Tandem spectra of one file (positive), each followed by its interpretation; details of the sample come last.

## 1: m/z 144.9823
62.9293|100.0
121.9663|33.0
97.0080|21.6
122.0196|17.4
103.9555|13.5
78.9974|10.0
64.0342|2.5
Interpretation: Reads as inorganic or metal-containing ion. Eluted at 19.4 min.

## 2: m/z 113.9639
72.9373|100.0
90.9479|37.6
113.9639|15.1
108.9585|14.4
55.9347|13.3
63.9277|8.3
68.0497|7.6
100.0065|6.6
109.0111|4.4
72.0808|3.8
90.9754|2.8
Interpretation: Likely iron adduct ion: FeC2H4NO+. Eluted at 19.2 min.

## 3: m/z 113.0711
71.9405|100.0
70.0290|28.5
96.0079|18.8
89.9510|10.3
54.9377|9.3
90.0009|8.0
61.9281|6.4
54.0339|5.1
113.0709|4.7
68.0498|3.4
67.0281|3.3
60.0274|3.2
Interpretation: Tentative composition C5H9N2O+. The call may need more than this one scan. Much of the strong signal is not assigned to this ion. Eluted at 19.3 min.

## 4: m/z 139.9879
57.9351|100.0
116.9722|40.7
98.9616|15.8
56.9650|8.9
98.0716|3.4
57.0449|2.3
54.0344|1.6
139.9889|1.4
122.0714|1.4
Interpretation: Reads as inorganic or metal-containing ion. Eluted at 19.2 min.

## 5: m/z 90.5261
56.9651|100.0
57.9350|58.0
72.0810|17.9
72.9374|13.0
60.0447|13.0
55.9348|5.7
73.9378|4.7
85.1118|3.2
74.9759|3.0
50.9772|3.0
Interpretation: Unknown. Eluted at 19.4 min.

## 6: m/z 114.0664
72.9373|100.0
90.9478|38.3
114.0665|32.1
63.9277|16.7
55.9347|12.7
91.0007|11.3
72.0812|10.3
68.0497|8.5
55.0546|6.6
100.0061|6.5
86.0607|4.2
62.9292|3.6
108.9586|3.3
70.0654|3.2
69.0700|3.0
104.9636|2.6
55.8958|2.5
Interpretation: Tentative composition C4H8N3O+. A better scan would help confirm this. Much of the strong signal is not assigned to this ion. Eluted at 19.2 min.

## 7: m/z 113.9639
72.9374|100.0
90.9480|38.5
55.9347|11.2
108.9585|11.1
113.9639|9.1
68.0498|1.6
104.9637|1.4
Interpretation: Reads as inorganic or metal-containing ion. Eluted at 19.4 min.

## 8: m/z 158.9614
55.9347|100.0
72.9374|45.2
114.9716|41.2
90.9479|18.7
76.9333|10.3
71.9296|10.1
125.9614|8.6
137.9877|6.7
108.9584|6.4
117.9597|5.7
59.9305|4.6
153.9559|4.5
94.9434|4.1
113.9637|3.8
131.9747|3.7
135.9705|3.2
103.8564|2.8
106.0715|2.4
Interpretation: Reads as inorganic or metal-containing ion. Eluted at 19.2 min.

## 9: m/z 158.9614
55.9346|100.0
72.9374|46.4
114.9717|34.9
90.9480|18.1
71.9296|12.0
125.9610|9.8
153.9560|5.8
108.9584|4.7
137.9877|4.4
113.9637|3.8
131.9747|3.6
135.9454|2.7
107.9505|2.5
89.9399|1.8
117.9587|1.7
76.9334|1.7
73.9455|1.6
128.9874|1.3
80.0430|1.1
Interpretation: Reads as inorganic or metal-containing ion. Eluted at 19.3 min.

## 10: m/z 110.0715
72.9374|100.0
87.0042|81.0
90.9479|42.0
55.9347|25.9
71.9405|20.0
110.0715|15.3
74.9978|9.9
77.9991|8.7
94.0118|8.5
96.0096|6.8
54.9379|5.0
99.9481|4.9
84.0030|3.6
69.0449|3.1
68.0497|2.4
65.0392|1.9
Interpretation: Tentative composition C5H8N3+. The call may need more than this one scan. Much of the strong signal is not assigned to this ion. Eluted at 19.2 min.

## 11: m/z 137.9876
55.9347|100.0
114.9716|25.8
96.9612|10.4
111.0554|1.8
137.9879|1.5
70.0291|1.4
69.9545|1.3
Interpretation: Reads as inorganic or metal-containing ion. Eluted at 19.3 min.

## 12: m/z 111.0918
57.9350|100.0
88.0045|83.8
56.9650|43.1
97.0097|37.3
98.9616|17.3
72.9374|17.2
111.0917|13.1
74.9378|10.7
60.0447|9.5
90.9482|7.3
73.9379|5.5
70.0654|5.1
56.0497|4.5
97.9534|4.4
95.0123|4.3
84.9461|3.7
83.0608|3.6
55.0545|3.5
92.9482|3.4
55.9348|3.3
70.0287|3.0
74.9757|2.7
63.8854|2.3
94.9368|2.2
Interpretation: Tentative composition C6H11N2+. The call may need more than this one scan. Much of the strong signal is not assigned to this ion. Eluted at 19.3 min.

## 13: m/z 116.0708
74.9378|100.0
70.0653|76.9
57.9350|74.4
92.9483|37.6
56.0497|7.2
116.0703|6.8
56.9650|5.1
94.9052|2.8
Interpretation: Ion formula C5H10NO2+; adduct and structure open. Much of the strong signal is not assigned to this ion. Eluted at 19.2 min.

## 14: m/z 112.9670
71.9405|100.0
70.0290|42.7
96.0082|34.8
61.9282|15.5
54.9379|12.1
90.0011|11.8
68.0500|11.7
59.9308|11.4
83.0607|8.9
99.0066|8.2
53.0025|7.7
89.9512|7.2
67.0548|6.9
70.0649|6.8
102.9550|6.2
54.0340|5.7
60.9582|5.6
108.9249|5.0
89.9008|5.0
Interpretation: Reads as inorganic or metal-containing ion. A better scan would help confirm this. Eluted at 19.3 min.

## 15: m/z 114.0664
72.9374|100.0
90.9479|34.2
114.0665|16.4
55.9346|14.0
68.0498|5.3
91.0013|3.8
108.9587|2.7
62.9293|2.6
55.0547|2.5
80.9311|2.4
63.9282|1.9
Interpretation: Tentative composition C4H8N3O+. A better scan would help confirm this. Much of the strong signal is not assigned to this ion. Eluted at 19.3 min.

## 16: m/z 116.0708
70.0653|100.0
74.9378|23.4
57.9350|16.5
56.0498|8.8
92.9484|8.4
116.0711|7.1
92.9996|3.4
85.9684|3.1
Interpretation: [M+H]+ of C5H9NO2; probably Proline, O=C(O)C1CCCN1 or a near isomer. Eluted at 19.3 min.
Chance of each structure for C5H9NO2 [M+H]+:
  Proline, O=C(O)C1CCCN1 0.47
  not listed 0.53
Fragment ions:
  116.0711 precursor
  70.0653 C4H8N+ (CH2O2 lost)
  56.0498 C3H6N+ (C2H4O2 lost)

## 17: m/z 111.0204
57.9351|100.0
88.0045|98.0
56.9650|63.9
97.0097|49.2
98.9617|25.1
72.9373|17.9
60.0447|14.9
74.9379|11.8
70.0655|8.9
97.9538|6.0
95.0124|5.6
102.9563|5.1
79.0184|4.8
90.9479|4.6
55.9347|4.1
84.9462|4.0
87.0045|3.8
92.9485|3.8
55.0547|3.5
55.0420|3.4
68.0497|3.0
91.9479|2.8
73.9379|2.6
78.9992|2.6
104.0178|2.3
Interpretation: Reads as inorganic or metal-containing ion. Eluted at 19.3 min.

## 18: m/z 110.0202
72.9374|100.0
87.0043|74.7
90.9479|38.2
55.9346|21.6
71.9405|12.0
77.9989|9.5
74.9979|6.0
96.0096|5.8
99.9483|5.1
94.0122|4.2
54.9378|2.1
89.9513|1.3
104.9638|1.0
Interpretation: Reads as inorganic or metal-containing ion. Eluted at 19.4 min.

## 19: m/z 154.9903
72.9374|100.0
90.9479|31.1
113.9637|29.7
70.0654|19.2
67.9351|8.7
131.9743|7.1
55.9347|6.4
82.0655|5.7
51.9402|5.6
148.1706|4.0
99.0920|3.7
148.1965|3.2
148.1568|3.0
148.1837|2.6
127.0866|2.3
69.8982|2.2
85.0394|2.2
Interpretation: Reads as inorganic or metal-containing ion. Eluted at 19.3 min.

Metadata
MS platform: Orbitrap Fusion Lumos
Study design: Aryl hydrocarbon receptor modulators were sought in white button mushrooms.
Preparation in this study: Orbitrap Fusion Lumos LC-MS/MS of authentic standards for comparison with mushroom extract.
Material: 2-aminobenzothiazole
Run type: standard
Dataset: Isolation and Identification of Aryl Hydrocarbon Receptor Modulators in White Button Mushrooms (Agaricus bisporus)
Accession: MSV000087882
